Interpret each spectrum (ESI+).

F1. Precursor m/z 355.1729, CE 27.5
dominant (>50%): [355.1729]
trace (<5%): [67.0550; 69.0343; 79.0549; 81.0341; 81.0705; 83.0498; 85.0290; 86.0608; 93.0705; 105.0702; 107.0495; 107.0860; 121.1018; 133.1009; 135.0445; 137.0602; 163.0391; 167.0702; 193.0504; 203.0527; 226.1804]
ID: Tentative composition C16H28NaO7+. This spectrum alone may not be enough to confirm it.
Assigned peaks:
- 67.0550: C5H7+
- 69.0343: C4H5O+
- 79.0549: C6H7+
- 81.0341: C5H5O+
- 81.0705: C6H9+
- 83.0498: C5H7O+
- 85.0290: C4H5O2+
- 93.0705: C7H9+
- 105.0702: C8H9+
- 107.0495: C7H7O+
- 107.0860: C8H11+
- 121.1018: C9H13+
- 133.1009: C10H13+
- 135.0445: C8H7O2+
- 137.0602: C8H9O2+
- 163.0391: C9H7O3+
- 167.0702: C9H11O3+
- 193.0504: C10H9O4+
- 203.0527: C6H12NaO6+
- 355.1729: C16H28NaO7+ precursor

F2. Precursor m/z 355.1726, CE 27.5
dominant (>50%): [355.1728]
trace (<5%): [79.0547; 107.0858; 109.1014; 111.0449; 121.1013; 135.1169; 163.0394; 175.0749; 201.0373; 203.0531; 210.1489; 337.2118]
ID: Tentative composition C16H28NaO7+. This spectrum alone may not be enough to confirm it.
Assigned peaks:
- 79.0547: C6H7+
- 107.0858: C8H11+
- 109.1014: C8H13+
- 111.0449: C6H7O2+
- 121.1013: C9H13+
- 135.1169: C10H15+
- 163.0394: C9H7O3+
- 175.0749: C11H11O2+
- 201.0373: C6H10NaO6+
- 203.0531: C6H12NaO6+
- 355.1728: C16H28NaO7+ precursor

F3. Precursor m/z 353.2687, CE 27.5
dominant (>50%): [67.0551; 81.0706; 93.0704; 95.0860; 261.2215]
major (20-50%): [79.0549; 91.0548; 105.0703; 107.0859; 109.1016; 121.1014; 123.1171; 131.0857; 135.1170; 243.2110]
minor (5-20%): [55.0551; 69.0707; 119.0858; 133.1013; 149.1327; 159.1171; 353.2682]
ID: Tentatively the lipid MG 18:3 (C21H36O4, [M+H]+).
Assigned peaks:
- 55.0551: C4H7+
- 67.0551: C5H7+
- 69.0707: C5H9+
- 79.0549: C6H7+
- 81.0706: C6H9+
- 91.0548: C7H7+
- 93.0704: C7H9+
- 95.0860: C7H11+
- 105.0703: C8H9+
- 107.0859: C8H11+
- 109.1016: C8H13+
- 119.0858: C9H11+
- 121.1014: C9H13+
- 123.1171: C9H15+
- 131.0857: C10H11+
- 133.1013: C10H13+
- 135.1170: C10H15+
- 149.1327: C11H17+
- 159.1171: C12H15+
- 243.2110: C18H27+
- 261.2215: C18H29O+ (C3H8O3 lost)
- 353.2682: C21H37O4+ precursor

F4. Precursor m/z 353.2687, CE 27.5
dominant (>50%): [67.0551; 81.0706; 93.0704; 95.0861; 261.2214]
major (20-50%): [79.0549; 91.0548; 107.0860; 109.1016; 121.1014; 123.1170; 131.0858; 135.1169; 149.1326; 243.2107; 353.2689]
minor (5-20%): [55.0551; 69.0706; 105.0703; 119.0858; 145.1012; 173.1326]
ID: Tentatively the lipid MG 18:3 (C21H36O4, [M+H]+).
Assigned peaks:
- 55.0551: C4H7+
- 67.0551: C5H7+
- 69.0706: C5H9+
- 79.0549: C6H7+
- 81.0706: C6H9+
- 91.0548: C7H7+
- 93.0704: C7H9+
- 95.0861: C7H11+
- 105.0703: C8H9+
- 107.0860: C8H11+
- 109.1016: C8H13+
- 119.0858: C9H11+
- 121.1014: C9H13+
- 123.1170: C9H15+
- 131.0858: C10H11+
- 135.1169: C10H15+
- 145.1012: C11H13+
- 149.1326: C11H17+
- 173.1326: C13H17+
- 243.2107: C18H27+
- 261.2214: C18H29O+ (C3H8O3 lost)
- 353.2689: C21H37O4+ precursor

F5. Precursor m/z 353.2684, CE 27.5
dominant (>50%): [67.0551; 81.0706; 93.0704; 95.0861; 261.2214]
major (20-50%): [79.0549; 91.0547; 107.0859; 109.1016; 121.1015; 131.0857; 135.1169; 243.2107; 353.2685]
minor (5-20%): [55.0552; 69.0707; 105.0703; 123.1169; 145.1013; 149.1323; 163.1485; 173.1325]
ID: Tentatively the lipid MG 18:3 (C21H36O4, [M+H]+).
Assigned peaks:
- 55.0552: C4H7+
- 67.0551: C5H7+
- 69.0707: C5H9+
- 79.0549: C6H7+
- 81.0706: C6H9+
- 91.0547: C7H7+
- 93.0704: C7H9+
- 95.0861: C7H11+
- 105.0703: C8H9+
- 107.0859: C8H11+
- 109.1016: C8H13+
- 121.1015: C9H13+
- 123.1169: C9H15+
- 131.0857: C10H11+
- 135.1169: C10H15+
- 145.1013: C11H13+
- 149.1323: C11H17+
- 163.1485: C12H19+
- 173.1325: C13H17+
- 243.2107: C18H27+
- 261.2214: C18H29O+ (C3H8O3 lost)
- 353.2685: C21H37O4+ precursor

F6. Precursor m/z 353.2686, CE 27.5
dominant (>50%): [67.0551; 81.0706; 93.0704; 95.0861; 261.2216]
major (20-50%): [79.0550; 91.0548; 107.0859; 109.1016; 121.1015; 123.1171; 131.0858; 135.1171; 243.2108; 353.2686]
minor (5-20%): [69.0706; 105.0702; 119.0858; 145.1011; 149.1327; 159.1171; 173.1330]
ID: Tentatively the lipid MG 18:3 (C21H36O4, [M+H]+).
Assigned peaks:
- 67.0551: C5H7+
- 69.0706: C5H9+
- 79.0550: C6H7+
- 81.0706: C6H9+
- 91.0548: C7H7+
- 93.0704: C7H9+
- 95.0861: C7H11+
- 105.0702: C8H9+
- 107.0859: C8H11+
- 109.1016: C8H13+
- 119.0858: C9H11+
- 121.1015: C9H13+
- 123.1171: C9H15+
- 131.0858: C10H11+
- 135.1171: C10H15+
- 145.1011: C11H13+
- 149.1327: C11H17+
- 159.1171: C12H15+
- 173.1330: C13H17+
- 243.2108: C18H27+
- 261.2216: C18H29O+ (C3H8O3 lost)
- 353.2686: C21H37O4+ precursor

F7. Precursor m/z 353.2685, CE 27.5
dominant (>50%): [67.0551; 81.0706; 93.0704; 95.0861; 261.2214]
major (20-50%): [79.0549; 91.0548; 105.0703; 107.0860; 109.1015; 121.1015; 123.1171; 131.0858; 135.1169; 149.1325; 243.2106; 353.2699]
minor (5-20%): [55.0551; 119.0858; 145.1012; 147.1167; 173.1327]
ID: Tentatively the lipid MG 18:3 (C21H36O4, [M+H]+).
Assigned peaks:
- 55.0551: C4H7+
- 67.0551: C5H7+
- 79.0549: C6H7+
- 81.0706: C6H9+
- 91.0548: C7H7+
- 93.0704: C7H9+
- 95.0861: C7H11+
- 105.0703: C8H9+
- 107.0860: C8H11+
- 109.1015: C8H13+
- 119.0858: C9H11+
- 121.1015: C9H13+
- 123.1171: C9H15+
- 131.0858: C10H11+
- 135.1169: C10H15+
- 145.1012: C11H13+
- 147.1167: C11H15+
- 149.1325: C11H17+
- 173.1327: C13H17+
- 243.2106: C18H27+
- 261.2214: C18H29O+ (C3H8O3 lost)
- 353.2699: C21H37O4+ precursor

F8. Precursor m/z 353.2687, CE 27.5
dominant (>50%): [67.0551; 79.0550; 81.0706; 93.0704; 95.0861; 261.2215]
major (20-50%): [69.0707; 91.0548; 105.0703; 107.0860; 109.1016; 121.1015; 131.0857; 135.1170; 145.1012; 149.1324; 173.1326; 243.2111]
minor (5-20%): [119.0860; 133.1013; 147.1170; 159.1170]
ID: Tentatively the lipid MG 18:3 (C21H36O4, [M+H]+).
Assigned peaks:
- 67.0551: C5H7+
- 69.0707: C5H9+
- 79.0550: C6H7+
- 81.0706: C6H9+
- 91.0548: C7H7+
- 93.0704: C7H9+
- 95.0861: C7H11+
- 105.0703: C8H9+
- 107.0860: C8H11+
- 109.1016: C8H13+
- 119.0860: C9H11+
- 121.1015: C9H13+
- 131.0857: C10H11+
- 133.1013: C10H13+
- 135.1170: C10H15+
- 145.1012: C11H13+
- 147.1170: C11H15+
- 149.1324: C11H17+
- 159.1170: C12H15+
- 173.1326: C13H17+
- 243.2111: C18H27+
- 261.2215: C18H29O+ (C3H8O3 lost)

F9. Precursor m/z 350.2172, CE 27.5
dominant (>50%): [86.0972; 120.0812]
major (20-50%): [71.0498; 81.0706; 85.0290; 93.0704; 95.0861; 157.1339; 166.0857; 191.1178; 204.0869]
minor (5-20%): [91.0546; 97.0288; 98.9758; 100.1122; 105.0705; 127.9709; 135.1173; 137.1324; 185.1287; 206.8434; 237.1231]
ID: Tentative composition C16H32NO7+.
Assigned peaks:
- 71.0498: C4H7O+
- 81.0706: C6H9+
- 85.0290: C4H5O2+
- 91.0546: C7H7+
- 93.0704: C7H9+
- 95.0861: C7H11+
- 97.0288: C5H5O2+
- 105.0705: C8H9+
- 135.1173: C10H15+
- 137.1324: C10H17+
- 166.0857: C9H12NO2+
- 204.0869: C8H14NO5+

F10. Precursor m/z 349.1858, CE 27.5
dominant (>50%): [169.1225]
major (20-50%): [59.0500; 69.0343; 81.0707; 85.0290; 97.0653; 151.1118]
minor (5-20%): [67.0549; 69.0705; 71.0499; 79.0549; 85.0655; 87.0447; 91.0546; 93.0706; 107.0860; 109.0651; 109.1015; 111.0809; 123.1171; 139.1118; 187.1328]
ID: Likely formula C16H28O8 ([M+H]+, ion C16H29O8+).
Assigned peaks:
- 59.0500: C3H7O+
- 67.0549: C5H7+
- 69.0343: C4H5O+
- 69.0705: C5H9+
- 71.0499: C4H7O+
- 79.0549: C6H7+
- 81.0707: C6H9+
- 85.0290: C4H5O2+
- 85.0655: C5H9O+
- 87.0447: C4H7O2+
- 91.0546: C7H7+
- 93.0706: C7H9+
- 97.0653: C6H9O+
- 107.0860: C8H11+
- 109.0651: C7H9O+
- 109.1015: C8H13+
- 111.0809: C7H11O+
- 123.1171: C9H15+
- 139.1118: C9H15O+
- 151.1118: C10H15O+
- 169.1225: C10H17O2+
- 187.1328: C10H19O3+

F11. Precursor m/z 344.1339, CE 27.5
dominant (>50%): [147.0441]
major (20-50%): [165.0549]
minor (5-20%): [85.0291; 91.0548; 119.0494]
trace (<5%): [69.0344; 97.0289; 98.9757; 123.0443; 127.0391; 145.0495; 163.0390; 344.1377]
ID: Tentatively Coumaroyl Hexoside, O=C(C=Cc1ccc(O)cc1)OC1OC(CO)C(O)C(O)C1O or a related isomer (C15H18O8, [M+NH4]+).
Ranked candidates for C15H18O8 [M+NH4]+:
- Coumaroyl Hexoside, O=C(C=Cc1ccc(O)cc1)OC1OC(CO)C(O)C(O)C1O 0.55
- O=C(C=Cc1ccccc1O)OC1OC(CO)C(O)C(O)C1O 0.05
- O=C(C=Cc1ccc(O)cc1)OCC1OC(O)C(O)C(O)C1O 0.04
- O=C(O)C=Cc1ccc(OC2OC(CO)C(O)C(O)C2O)cc1 0.04
- other 0.32
Assigned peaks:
- 69.0344: C4H5O+
- 85.0291: C4H5O2+
- 91.0548: C7H7+
- 97.0289: C5H5O2+
- 119.0494: C8H7O+
- 127.0391: C6H7O3+
- 147.0441: C9H7O2+
- 165.0549: C9H9O3+
- 344.1377: C15H22NO8+ precursor

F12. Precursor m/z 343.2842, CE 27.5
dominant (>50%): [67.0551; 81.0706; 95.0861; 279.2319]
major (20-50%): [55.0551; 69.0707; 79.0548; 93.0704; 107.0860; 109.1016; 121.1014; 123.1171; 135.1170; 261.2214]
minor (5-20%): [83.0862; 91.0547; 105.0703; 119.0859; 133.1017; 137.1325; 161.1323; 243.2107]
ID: Likely formula C20H38O4 ([M+H]+, ion C20H39O4+).
Assigned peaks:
- 55.0551: C4H7+
- 67.0551: C5H7+
- 69.0707: C5H9+
- 79.0548: C6H7+
- 81.0706: C6H9+
- 83.0862: C6H11+
- 91.0547: C7H7+
- 93.0704: C7H9+
- 95.0861: C7H11+
- 105.0703: C8H9+
- 107.0860: C8H11+
- 109.1016: C8H13+
- 119.0859: C9H11+
- 121.1014: C9H13+
- 123.1171: C9H15+
- 133.1017: C10H13+
- 135.1170: C10H15+
- 137.1325: C10H17+
- 161.1323: C12H17+
- 243.2107: C18H27+
- 261.2214: C18H29O+ (C2H10O3 lost)
- 279.2319: C18H31O2+ (C2H8O2 lost)

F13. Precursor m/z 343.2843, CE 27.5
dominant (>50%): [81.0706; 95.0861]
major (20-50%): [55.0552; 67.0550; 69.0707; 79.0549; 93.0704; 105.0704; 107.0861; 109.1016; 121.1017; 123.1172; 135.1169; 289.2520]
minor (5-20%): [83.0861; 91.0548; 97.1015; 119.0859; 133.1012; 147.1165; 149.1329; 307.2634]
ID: Likely formula C20H38O4 ([M+H]+, ion C20H39O4+).
Assigned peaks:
- 55.0552: C4H7+
- 67.0550: C5H7+
- 69.0707: C5H9+
- 79.0549: C6H7+
- 81.0706: C6H9+
- 83.0861: C6H11+
- 91.0548: C7H7+
- 93.0704: C7H9+
- 95.0861: C7H11+
- 97.1015: C7H13+
- 105.0704: C8H9+
- 107.0861: C8H11+
- 109.1016: C8H13+
- 119.0859: C9H11+
- 121.1017: C9H13+
- 123.1172: C9H15+
- 133.1012: C10H13+
- 135.1169: C10H15+
- 147.1165: C11H15+
- 149.1329: C11H17+
- 307.2634: C20H35O2+ (2 H2O lost)

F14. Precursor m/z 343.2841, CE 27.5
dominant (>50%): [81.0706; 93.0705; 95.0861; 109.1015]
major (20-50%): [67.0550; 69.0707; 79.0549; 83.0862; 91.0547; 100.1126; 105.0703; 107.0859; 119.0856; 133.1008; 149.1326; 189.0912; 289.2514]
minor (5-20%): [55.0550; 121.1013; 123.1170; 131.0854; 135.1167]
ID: Likely formula C20H38O4 ([M+H]+, ion C20H39O4+).
Assigned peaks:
- 55.0550: C4H7+
- 67.0550: C5H7+
- 69.0707: C5H9+
- 79.0549: C6H7+
- 81.0706: C6H9+
- 83.0862: C6H11+
- 91.0547: C7H7+
- 93.0705: C7H9+
- 95.0861: C7H11+
- 105.0703: C8H9+
- 107.0859: C8H11+
- 109.1015: C8H13+
- 119.0856: C9H11+
- 121.1013: C9H13+
- 123.1170: C9H15+
- 131.0854: C10H11+
- 133.1008: C10H13+
- 135.1167: C10H15+
- 149.1326: C11H17+

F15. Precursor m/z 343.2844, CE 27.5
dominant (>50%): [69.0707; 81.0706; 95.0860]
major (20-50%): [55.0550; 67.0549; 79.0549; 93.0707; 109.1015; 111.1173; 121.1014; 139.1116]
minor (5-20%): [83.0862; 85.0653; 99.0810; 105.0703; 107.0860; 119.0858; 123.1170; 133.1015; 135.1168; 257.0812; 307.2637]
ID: Likely formula C20H38O4 ([M+H]+, ion C20H39O4+).
Assigned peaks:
- 55.0550: C4H7+
- 67.0549: C5H7+
- 69.0707: C5H9+
- 79.0549: C6H7+
- 81.0706: C6H9+
- 83.0862: C6H11+
- 85.0653: C5H9O+
- 93.0707: C7H9+
- 95.0860: C7H11+
- 99.0810: C6H11O+
- 105.0703: C8H9+
- 107.0860: C8H11+
- 109.1015: C8H13+
- 111.1173: C8H15+
- 119.0858: C9H11+
- 121.1014: C9H13+
- 123.1170: C9H15+
- 133.1015: C10H13+
- 135.1168: C10H15+
- 139.1116: C9H15O+
- 307.2637: C20H35O2+ (2 H2O lost)

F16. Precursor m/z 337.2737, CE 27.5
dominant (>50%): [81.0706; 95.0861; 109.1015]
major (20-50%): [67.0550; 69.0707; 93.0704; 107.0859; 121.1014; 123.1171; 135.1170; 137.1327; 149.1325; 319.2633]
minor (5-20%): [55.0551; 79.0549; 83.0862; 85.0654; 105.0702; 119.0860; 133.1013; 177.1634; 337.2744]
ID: Likely formula C21H36O3 ([M+H]+, ion C21H37O3+).
Assigned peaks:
- 55.0551: C4H7+
- 67.0550: C5H7+
- 69.0707: C5H9+
- 79.0549: C6H7+
- 81.0706: C6H9+
- 83.0862: C6H11+
- 85.0654: C5H9O+
- 93.0704: C7H9+
- 95.0861: C7H11+
- 105.0702: C8H9+
- 107.0859: C8H11+
- 109.1015: C8H13+
- 119.0860: C9H11+
- 121.1014: C9H13+
- 123.1171: C9H15+
- 133.1013: C10H13+
- 135.1170: C10H15+
- 137.1327: C10H17+
- 149.1325: C11H17+
- 177.1634: C13H21+
- 319.2633: C21H35O2+ (H2O lost)
- 337.2744: C21H37O3+ precursor

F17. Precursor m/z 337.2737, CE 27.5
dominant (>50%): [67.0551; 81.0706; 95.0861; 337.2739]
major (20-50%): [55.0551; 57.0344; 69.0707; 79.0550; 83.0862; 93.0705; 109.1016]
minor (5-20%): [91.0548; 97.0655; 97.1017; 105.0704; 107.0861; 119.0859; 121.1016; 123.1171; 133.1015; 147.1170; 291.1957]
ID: Likely the lipid MG 18:2 (C21H38O4, [M+H-H2O]+).
Assigned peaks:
- 55.0551: C4H7+
- 57.0344: C3H5O+
- 67.0551: C5H7+
- 69.0707: C5H9+
- 79.0550: C6H7+
- 81.0706: C6H9+
- 83.0862: C6H11+
- 91.0548: C7H7+
- 93.0705: C7H9+
- 95.0861: C7H11+
- 97.0655: C6H9O+
- 97.1017: C7H13+
- 105.0704: C8H9+
- 107.0861: C8H11+
- 109.1016: C8H13+
- 119.0859: C9H11+
- 121.1016: C9H13+
- 123.1171: C9H15+
- 133.1015: C10H13+
- 147.1170: C11H15+
- 337.2739: C21H37O3+ precursor

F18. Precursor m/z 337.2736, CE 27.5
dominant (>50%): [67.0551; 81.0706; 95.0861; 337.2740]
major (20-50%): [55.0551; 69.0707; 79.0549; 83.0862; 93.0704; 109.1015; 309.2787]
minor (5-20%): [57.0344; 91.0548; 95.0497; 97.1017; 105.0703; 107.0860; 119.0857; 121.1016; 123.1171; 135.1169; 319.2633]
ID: Tentatively the lipid MG 18:2 (C21H38O4, [M+H-H2O]+).
Assigned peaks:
- 55.0551: C4H7+
- 57.0344: C3H5O+
- 67.0551: C5H7+
- 69.0707: C5H9+
- 79.0549: C6H7+
- 81.0706: C6H9+
- 83.0862: C6H11+
- 91.0548: C7H7+
- 93.0704: C7H9+
- 95.0497: C6H7O+
- 95.0861: C7H11+
- 97.1017: C7H13+
- 105.0703: C8H9+
- 107.0860: C8H11+
- 109.1015: C8H13+
- 119.0857: C9H11+
- 121.1016: C9H13+
- 123.1171: C9H15+
- 135.1169: C10H15+
- 309.2787: C20H37O2+ (CO lost)
- 319.2633: C21H35O2+ (H2O lost)
- 337.2740: C21H37O3+ precursor

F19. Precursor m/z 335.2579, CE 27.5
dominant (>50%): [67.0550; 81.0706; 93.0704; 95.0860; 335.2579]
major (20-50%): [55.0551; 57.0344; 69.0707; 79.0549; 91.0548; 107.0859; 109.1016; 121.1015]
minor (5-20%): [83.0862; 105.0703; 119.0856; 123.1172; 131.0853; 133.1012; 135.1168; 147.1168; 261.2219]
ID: Tentatively the lipid MG 18:3 (C21H36O4, [M+H-H2O]+).
Assigned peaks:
- 55.0551: C4H7+
- 57.0344: C3H5O+
- 67.0550: C5H7+
- 69.0707: C5H9+
- 79.0549: C6H7+
- 81.0706: C6H9+
- 83.0862: C6H11+
- 91.0548: C7H7+
- 93.0704: C7H9+
- 95.0860: C7H11+
- 105.0703: C8H9+
- 107.0859: C8H11+
- 109.1016: C8H13+
- 119.0856: C9H11+
- 121.1015: C9H13+
- 123.1172: C9H15+
- 131.0853: C10H11+
- 133.1012: C10H13+
- 135.1168: C10H15+
- 147.1168: C11H15+
- 261.2219: C18H29O+ (C3H6O2 lost)
- 335.2579: C21H35O3+ precursor

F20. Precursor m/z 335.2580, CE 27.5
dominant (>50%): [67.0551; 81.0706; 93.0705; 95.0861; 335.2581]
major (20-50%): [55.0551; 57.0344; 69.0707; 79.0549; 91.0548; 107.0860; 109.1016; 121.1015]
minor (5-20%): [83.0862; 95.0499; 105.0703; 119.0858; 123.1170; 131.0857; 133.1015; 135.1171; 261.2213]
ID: Tentatively the lipid MG 18:3 (C21H36O4, [M+H-H2O]+).
Assigned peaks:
- 55.0551: C4H7+
- 57.0344: C3H5O+
- 67.0551: C5H7+
- 69.0707: C5H9+
- 79.0549: C6H7+
- 81.0706: C6H9+
- 83.0862: C6H11+
- 91.0548: C7H7+
- 93.0705: C7H9+
- 95.0499: C6H7O+
- 95.0861: C7H11+
- 105.0703: C8H9+
- 107.0860: C8H11+
- 109.1016: C8H13+
- 119.0858: C9H11+
- 121.1015: C9H13+
- 123.1170: C9H15+
- 131.0857: C10H11+
- 133.1015: C10H13+
- 135.1171: C10H15+
- 261.2213: C18H29O+ (C3H6O2 lost)
- 335.2581: C21H35O3+ precursor

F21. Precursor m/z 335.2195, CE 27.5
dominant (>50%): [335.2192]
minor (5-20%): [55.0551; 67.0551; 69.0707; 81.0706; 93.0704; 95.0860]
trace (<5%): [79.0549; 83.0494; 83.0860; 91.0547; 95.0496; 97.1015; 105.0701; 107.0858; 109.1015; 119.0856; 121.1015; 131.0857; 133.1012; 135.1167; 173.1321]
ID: Likely formula C18H32O4 ([M+Na]+, ion C18H32NaO4+).
Assigned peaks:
- 55.0551: C4H7+
- 67.0551: C5H7+
- 69.0707: C5H9+
- 79.0549: C6H7+
- 81.0706: C6H9+
- 83.0494: C5H7O+
- 83.0860: C6H11+
- 91.0547: C7H7+
- 93.0704: C7H9+
- 95.0496: C6H7O+
- 95.0860: C7H11+
- 97.1015: C7H13+
- 105.0701: C8H9+
- 107.0858: C8H11+
- 109.1015: C8H13+
- 119.0856: C9H11+
- 121.1015: C9H13+
- 131.0857: C10H11+
- 133.1012: C10H13+
- 135.1167: C10H15+
- 173.1321: C13H17+
- 335.2192: C18H32NaO4+ precursor

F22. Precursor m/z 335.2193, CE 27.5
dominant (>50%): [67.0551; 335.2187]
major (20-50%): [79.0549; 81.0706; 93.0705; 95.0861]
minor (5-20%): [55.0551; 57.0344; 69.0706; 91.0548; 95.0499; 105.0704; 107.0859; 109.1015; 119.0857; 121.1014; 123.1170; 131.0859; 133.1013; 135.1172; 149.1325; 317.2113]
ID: Likely formula C18H32O4 ([M+Na]+, ion C18H32NaO4+).
Assigned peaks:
- 55.0551: C4H7+
- 57.0344: C3H5O+
- 67.0551: C5H7+
- 69.0706: C5H9+
- 79.0549: C6H7+
- 81.0706: C6H9+
- 91.0548: C7H7+
- 93.0705: C7H9+
- 95.0499: C6H7O+
- 95.0861: C7H11+
- 105.0704: C8H9+
- 107.0859: C8H11+
- 109.1015: C8H13+
- 119.0857: C9H11+
- 121.1014: C9H13+
- 123.1170: C9H15+
- 131.0859: C10H11+
- 133.1013: C10H13+
- 135.1172: C10H15+
- 149.1325: C11H17+
- 335.2187: C18H32NaO4+ precursor

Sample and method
Organism listed for the study: Ilex latifolia
MS platform: Q Exactive
Project: Reference metabolome of Ilex latifolia, several tissues, redundant spectra removed
